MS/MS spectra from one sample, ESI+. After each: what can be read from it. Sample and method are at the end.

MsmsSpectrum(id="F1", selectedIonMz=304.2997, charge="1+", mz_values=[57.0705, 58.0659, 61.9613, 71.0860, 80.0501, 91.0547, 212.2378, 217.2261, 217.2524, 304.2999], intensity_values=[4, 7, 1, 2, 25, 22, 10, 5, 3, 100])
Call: Tentatively Benzododecinium, CCCCCCCCCCCC[N+](C)(C)Cc1ccccc1 or a related isomer (C21H38N, [M]+). Retention 643 s.
Assigned peaks: 57.0705: C4H9+ | 58.0659: C3H8N+ | 71.0860: C5H11+ | 80.0501: C5H6N+ | 91.0547: C7H7+ | 212.2378: C14H30N+ | 304.2999: precursor
Candidates for C21H38N [M]+, with the chance of each: 0.70 Benzododecinium, CCCCCCCCCCCC[N+](C)(C)Cc1ccccc1 | 0.06 Cetylpyridinium, CCCCCCCCCCCCCCCC[n+]1ccccc1 | 0.24 something else

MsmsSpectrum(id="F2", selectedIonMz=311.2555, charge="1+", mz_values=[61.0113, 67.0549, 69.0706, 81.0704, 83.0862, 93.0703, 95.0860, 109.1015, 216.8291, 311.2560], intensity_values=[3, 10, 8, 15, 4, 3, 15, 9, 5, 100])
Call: Small ions: 109.1015 C8H13+, 95.0860 C7H11+, 93.0703 C7H9+, 83.0862 C6H11+, 81.0704 C6H9+, 67.0549 C5H7+. Retention 641 s.

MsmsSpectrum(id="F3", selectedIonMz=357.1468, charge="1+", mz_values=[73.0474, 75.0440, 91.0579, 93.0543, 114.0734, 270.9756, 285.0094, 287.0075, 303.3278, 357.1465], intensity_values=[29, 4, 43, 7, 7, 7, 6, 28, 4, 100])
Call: Small ions: 75.0440 C3H7O2+. Retention 667 s.

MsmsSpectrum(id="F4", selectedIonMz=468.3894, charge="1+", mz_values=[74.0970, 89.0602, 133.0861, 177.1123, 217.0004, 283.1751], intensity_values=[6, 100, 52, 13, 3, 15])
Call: Ion C24H54NO7+, likely [M+NH4]+ of C24H50O7; structure open. Class: Organooxygen compounds. Retention 624 s.
Assigned peaks: 283.1751: C12H27O7+
Candidates for C24H50O7 [M+NH4]+, with the chance of each: 0.38 Hexaethylene glycol monododecyl ether, CCCCCCCCCCCCOCCOCCOCCOCCOCCOCCO | 0.05 CCCCCCCCCCC(C)OCCOCCOCCOCCOCCOCCO (in silico) | 0.57 something else

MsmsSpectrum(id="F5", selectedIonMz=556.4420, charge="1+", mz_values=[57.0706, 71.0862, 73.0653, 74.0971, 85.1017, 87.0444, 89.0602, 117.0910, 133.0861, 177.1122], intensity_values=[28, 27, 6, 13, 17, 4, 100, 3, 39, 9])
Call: [M+NH4]+ of C28H58O9; probably Octaethylene glycol monododecyl ether, CCCCCCCCCCCCOCCOCCOCCOCCOCCOCCOCCOCCO or a near isomer. Class: Organooxygen compounds. Retention 627 s.
Assigned peaks: 57.0706: C4H9+ | 71.0862: C5H11+ | 73.0653: C4H9O+ | 85.1017: C6H13+ | 89.0602: C4H9O2+ | 133.0861: C6H13O3+ | 177.1122: C8H17O4+
Candidates for C28H58O9 [M+NH4]+, with the chance of each: 0.74 Octaethylene glycol monododecyl ether, CCCCCCCCCCCCOCCOCCOCCOCCOCCOCCOCCOCCO | 0.26 something else

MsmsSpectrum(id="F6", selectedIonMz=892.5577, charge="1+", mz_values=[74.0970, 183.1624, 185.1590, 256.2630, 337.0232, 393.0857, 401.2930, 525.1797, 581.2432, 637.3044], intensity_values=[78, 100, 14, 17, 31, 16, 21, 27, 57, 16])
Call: Small ions: 74.0970 C4H12N+. Retention 646 s.

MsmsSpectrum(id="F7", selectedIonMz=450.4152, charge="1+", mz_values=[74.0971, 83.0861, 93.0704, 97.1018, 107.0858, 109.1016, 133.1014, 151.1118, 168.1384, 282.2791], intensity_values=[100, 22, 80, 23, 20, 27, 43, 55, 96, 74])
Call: Small ions: 168.1384 C10H18NO+, 151.1118 C10H15O+, 133.1014 C10H13+, 109.1016 C8H13+, 107.0858 C8H11+, 97.1018 C7H13+, 93.0704 C7H9+, 83.0861 C6H11+, 74.0971 C4H12N+. Retention 659 s.

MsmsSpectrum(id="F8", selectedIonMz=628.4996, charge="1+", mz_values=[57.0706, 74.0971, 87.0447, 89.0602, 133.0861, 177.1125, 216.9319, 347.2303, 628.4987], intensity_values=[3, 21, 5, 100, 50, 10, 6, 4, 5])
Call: Best ion formula, uncertain: C32H70NO10+. Class: Organooxygen compounds. Retention 648 s.
Assigned peaks: 87.0447: C4H7O2+ | 89.0602: C4H9O2+ | 133.0861: C6H13O3+ | 177.1125: C8H17O4+ | 628.4987: precursor

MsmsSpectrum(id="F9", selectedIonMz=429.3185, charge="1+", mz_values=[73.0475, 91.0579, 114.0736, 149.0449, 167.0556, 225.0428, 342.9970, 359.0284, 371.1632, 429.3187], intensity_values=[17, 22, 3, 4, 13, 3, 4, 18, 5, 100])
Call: Composition C22H46NaO6+; not identified further. This ion alone may not settle the call. Retention 634 s.

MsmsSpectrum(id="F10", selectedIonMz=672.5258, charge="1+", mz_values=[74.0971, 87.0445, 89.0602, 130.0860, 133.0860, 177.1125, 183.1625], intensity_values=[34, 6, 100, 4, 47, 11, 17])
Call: Best ion formula, uncertain: C34H74NO11+. Class: Organooxygen compounds. Retention 648 s.
Assigned peaks: 87.0445: C4H7O2+ | 89.0602: C4H9O2+ | 133.0860: C6H13O3+ | 177.1125: C8H17O4+

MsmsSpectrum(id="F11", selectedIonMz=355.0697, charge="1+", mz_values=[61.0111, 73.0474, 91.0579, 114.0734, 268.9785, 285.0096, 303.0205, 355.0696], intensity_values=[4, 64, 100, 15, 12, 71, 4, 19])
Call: Reads as siloxane background ion. Retention 668 s.

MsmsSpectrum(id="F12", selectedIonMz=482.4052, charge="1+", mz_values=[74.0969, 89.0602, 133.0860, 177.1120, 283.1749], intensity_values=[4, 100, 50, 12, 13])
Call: Ion C25H56NO7+, likely [M+NH4]+ of C25H52O7; structure open. Class: Organooxygen compounds. Retention 637 s.
Candidates for C25H52O7 [M+NH4]+, with the chance of each: 0.27 CCCCCCCCCCCCCOCCOCCOCCOCCOCCOCCO | 0.08 CCCCCCCCCCCC(C)OCCOCCOCCOCCOCCOCCO (in silico) | 0.65 something else

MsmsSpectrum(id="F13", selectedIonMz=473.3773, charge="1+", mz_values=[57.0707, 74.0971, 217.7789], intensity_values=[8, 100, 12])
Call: Small ions: 74.0971 C4H12N+. Candidate ion formulas, none certain: C26H53N2O3S+ (51% of fragment height). Retention 659 s.

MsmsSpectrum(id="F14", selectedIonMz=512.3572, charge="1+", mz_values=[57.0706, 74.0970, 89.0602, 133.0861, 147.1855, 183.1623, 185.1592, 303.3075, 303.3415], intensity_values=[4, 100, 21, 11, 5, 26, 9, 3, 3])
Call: Small ions: 133.0861 C6H13O3+, 89.0602 C4H9O2+, 74.0970 C4H12N+. Possible markers: 89.0602 (polyethylene glycol unit). Retention 648 s.

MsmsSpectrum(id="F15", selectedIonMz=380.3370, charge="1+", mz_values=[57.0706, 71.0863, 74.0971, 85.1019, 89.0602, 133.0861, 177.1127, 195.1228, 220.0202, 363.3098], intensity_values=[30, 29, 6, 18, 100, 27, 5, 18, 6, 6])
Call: [M+NH4]+ of C20H42O5; probably 3,6,9,12-Tetraoxatetracosan-1-ol, CCCCCCCCCCCCOCCOCCOCCOCCO or a near isomer. Class: Organooxygen compounds. Retention 631 s.
Assigned peaks: 57.0706: C4H9+ | 71.0863: C5H11+ | 85.1019: C6H13+ | 195.1228: C8H19O5+
Candidates for C20H42O5 [M+NH4]+, with the chance of each: 0.81 3,6,9,12-Tetraoxatetracosan-1-ol, CCCCCCCCCCCCOCCOCCOCCOCCO | 0.05 2-[2-[2-[2-(5-methylundecoxy)ethoxy]ethoxy]ethoxy]ethanol, CCCCCCC(C)CCCCOCCOCCOCCOCCO | 0.14 something else

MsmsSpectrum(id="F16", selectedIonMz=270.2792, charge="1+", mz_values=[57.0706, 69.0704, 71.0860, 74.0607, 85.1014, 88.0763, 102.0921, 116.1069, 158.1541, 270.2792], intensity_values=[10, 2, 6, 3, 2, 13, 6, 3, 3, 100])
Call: Tentatively Heptadecanamide, CCCCCCCCCCCCCCCCC(N)=O or a related isomer (C17H35NO, [M+H]+). Class: Fatty Acyls. Retention 659 s.
Assigned peaks: 57.0706: C4H9+ | 69.0704: C5H9+ | 71.0860: C5H11+ | 74.0607: C3H8NO+ | 85.1014: C6H13+ | 88.0763: C4H10NO+ | 102.0921: C5H12NO+ | 116.1069: C6H14NO+ | 158.1541: C9H20NO+ | 270.2792: precursor
Candidates for C17H35NO [M+H]+, with the chance of each: 0.58 Heptadecanamide, CCCCCCCCCCCCCCCCC(N)=O | 0.42 something else

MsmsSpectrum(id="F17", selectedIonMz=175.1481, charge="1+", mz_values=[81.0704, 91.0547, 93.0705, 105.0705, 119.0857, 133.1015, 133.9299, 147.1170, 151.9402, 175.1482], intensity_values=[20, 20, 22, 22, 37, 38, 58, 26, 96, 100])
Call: Composition C13H19+; not identified further. Retention 634 s.
Assigned peaks: 81.0704: C6H9+ | 91.0547: C7H7+ | 93.0705: C7H9+ | 105.0705: C8H9+ | 119.0857: C9H11+ | 133.1015: C10H13+ | 147.1170: C11H15+ | 175.1482: precursor

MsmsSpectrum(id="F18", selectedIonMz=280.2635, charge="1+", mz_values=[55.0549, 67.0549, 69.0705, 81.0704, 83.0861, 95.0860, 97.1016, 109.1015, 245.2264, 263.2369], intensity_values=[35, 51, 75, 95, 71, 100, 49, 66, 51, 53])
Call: Tentatively the lipid FA 18:2 amide (C18H33NO, [M+H]+). Retention 636 s.
Assigned peaks: 55.0549: C4H7+ | 67.0549: C5H7+ | 69.0705: C5H9+ | 81.0704: C6H9+ | 83.0861: C6H11+ | 95.0860: C7H11+ | 97.1016: C7H13+ | 109.1015: C8H13+ | 245.2264: C18H29+ | 263.2369: C18H31O+

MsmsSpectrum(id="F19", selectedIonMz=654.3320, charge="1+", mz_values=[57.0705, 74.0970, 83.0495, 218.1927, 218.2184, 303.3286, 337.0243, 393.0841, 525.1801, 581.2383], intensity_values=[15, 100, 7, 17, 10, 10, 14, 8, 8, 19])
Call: Best ion formula, uncertain: C33H54NO8P2+. This scan alone may not settle the call. Retention 647 s.
Assigned peaks: 57.0705: C4H9+ | 83.0495: C5H7O+ | 337.0243: C11H15O8P2+

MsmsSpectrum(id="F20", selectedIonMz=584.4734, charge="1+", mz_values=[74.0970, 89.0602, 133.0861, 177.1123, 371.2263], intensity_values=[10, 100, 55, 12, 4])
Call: Tentatively CCCCCCCCCCCCCCOCCOCCOCCOCCOCCOCCOCCOCCO or a related isomer (C30H62O9, [M+NH4]+). Class: Organooxygen compounds. Retention 649 s.
Assigned peaks: 89.0602: C4H9O2+ | 133.0861: C6H13O3+ | 177.1123: C8H17O4+
Candidates for C30H62O9 [M+NH4]+, with the chance of each: 0.59 CCCCCCCCCCCCCCOCCOCCOCCOCCOCCOCCOCCOCCO | 0.41 something else

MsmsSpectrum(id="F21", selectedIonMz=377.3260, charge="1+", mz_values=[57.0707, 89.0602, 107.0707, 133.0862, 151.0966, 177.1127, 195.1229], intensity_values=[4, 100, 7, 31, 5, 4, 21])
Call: Tentatively 2-[2-[2-(2-tridecoxyethoxy)ethoxy]ethoxy]ethanol, CCCCCCCCCCCCCOCCOCCOCCOCCO or a related isomer (C21H44O5, [M+H]+). Class: Organooxygen compounds. Retention 639 s.
Assigned peaks: 57.0707: C4H9+ | 107.0707: C4H11O3+ | 151.0966: C6H15O4+ | 195.1229: C8H19O5+
Candidates for C21H44O5 [M+H]+, with the chance of each: 0.58 2-[2-[2-(2-tridecoxyethoxy)ethoxy]ethoxy]ethanol, CCCCCCCCCCCCCOCCOCCOCCOCCO | 0.42 something else

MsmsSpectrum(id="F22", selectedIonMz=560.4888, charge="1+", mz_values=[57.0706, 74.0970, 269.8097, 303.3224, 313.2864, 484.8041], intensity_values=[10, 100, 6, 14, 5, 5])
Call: Small ions: 74.0970 C4H12N+. Candidate ion formulas, none certain: C32H66NO6+ (42% of fragment height). Retention 665 s.

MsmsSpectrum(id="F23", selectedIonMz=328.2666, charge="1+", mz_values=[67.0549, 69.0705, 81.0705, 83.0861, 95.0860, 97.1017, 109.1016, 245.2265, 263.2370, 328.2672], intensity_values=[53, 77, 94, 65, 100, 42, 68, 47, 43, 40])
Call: Small ions: 109.1016 C8H13+, 97.1017 C7H13+, 95.0860 C7H11+, 83.0861 C6H11+, 81.0705 C6H9+, 69.0705 C5H9+. Candidate ion formulas, none certain: C19H38NOS+ (82% of fragment height). Retention 641 s.

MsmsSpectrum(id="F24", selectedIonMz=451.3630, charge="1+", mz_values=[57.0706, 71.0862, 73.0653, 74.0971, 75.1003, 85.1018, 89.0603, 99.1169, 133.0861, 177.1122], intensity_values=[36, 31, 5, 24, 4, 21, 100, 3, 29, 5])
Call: Tentatively Hexaethylene glycol monododecyl ether, CCCCCCCCCCCCOCCOCCOCCOCCOCCOCCO or a related isomer (C24H50O7, [M+H]+). Class: Organooxygen compounds. Retention 629 s.
Assigned peaks: 57.0706: C4H9+ | 71.0862: C5H11+ | 73.0653: C4H9O+ | 85.1018: C6H13+
Candidates for C24H50O7 [M+H]+, with the chance of each: 0.55 Hexaethylene glycol monododecyl ether, CCCCCCCCCCCCOCCOCCOCCOCCOCCOCCO | 0.45 something else

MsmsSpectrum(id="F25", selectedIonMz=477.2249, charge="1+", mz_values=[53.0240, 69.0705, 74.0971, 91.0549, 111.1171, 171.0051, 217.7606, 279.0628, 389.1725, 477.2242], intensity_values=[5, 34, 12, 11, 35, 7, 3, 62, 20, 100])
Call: Tentatively CC(C)C(=O)OCC(C)(C)C(OC(=O)c1ccccc1C(=O)OCc1ccccc1)C(C)C or a related isomer (C27H34O6, [M+Na]+). Class: Benzene and substituted derivatives. Retention 644 s.
Assigned peaks: 69.0705: C5H9+ | 91.0549: C7H7+ | 111.1171: C8H15+ | 279.0628: C15H12NaO4+ | 389.1725: C23H26NaO4+ | 477.2242: precursor
Candidates for C27H34O6 [M+Na]+, with the chance of each: 0.52 CC(C)C(=O)OCC(C)(C)C(OC(=O)c1ccccc1C(=O)OCc1ccccc1)C(C)C | 0.06 CCCC(=O)OCC(C)(C)C(OC(=O)c1ccccc1C(=O)OCc1ccccc1)C(C)C | 0.42 something else

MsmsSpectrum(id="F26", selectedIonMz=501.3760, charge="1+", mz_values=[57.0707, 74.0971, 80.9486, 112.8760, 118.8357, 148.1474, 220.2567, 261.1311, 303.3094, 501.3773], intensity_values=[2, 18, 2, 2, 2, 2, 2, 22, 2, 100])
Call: Ion C26H54NaO7+, likely [M+Na]+ of C26H54O7; structure open. Retention 639 s.
Assigned peaks: 57.0707: C4H9+ | 261.1311: C10H22NaO6+ | 501.3773: precursor
Candidates for C26H54O7 [M+Na]+, with the chance of each: 0.33 CCCCCCCCCCCCCCC(O)COCCOCCOCCOCCOCCO | 0.14 3,6,9,12,15,18-Hexaoxadotriacontan-1-ol, CCCCCCCCCCCCCCOCCOCCOCCOCCOCCOCCO | 0.53 something else

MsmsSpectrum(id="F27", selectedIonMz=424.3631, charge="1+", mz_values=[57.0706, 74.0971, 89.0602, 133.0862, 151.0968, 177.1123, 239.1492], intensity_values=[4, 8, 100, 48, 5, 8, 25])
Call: [M+NH4]+ of C22H46O6; probably Laureth-5, CCCCCCCCCCCCOCCOCCOCCOCCOCCO or a near isomer. Class: Organooxygen compounds. Retention 625 s.
Assigned peaks: 151.0968: C6H15O4+ | 239.1492: C10H23O6+
Candidates for C22H46O6 [M+NH4]+, with the chance of each: 0.48 Laureth-5, CCCCCCCCCCCCOCCOCCOCCOCCOCCO | 0.17 CCCCCCCCCCC(C)OCCOCCOCCOCCOCCO | 0.09 CCCCCCCCCC(CC)OCCOCCOCCOCCOCCO | 0.04 CCCCCCCC(CCCC)OCCOCCOCCOCCOCCO | 0.22 something else

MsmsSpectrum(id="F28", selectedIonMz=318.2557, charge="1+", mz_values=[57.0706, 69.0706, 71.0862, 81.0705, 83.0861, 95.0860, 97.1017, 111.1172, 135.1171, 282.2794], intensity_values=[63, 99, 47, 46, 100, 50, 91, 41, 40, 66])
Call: Precursor loses HCl to 282.2794. Small ions: 135.1171 C10H15+, 111.1172 C8H15+, 97.1017 C7H13+, 95.0860 C7H11+, 83.0861 C6H11+, 81.0705 C6H9+, 71.0862 C5H11+, 69.0706 C5H9+. Retention 652 s.

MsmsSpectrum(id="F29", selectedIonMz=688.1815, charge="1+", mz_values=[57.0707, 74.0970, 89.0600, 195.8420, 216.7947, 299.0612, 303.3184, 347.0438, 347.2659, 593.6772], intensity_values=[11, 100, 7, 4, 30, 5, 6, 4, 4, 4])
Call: Small ions: 89.0600 C4H9O2+, 74.0970 C4H12N+. Retention 669 s.

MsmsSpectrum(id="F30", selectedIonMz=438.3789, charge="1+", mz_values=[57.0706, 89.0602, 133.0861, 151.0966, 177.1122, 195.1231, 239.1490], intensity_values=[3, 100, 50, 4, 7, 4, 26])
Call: Ion C23H52NO6+, likely [M+NH4]+ of C23H48O6; structure open. Class: Organooxygen compounds. Retention 638 s.
Assigned peaks: 151.0966: C6H15O4+ | 239.1490: C10H23O6+
Candidates for C23H48O6 [M+NH4]+, with the chance of each: 0.20 2-[2-[2-[2-(2-tridecoxyethoxy)ethoxy]ethoxy]ethoxy]ethanol, CCCCCCCCCCCCCOCCOCCOCCOCCOCCO | 0.11 CCCCCCCCCCCC(C)OCCOCCOCCOCCOCCO (in silico) | 0.69 something else

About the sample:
Source given for the study: environmental samples
Acquired on: Q Exactive HF
Preparation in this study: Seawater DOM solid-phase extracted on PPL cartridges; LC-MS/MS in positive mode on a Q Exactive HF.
Setting: incubation experiment E2
Method: LC-MS/MS positive mode, Q Exactive HF
Extract: PPL solid-phase extraction
Material: seawater dissolved organic matter
Data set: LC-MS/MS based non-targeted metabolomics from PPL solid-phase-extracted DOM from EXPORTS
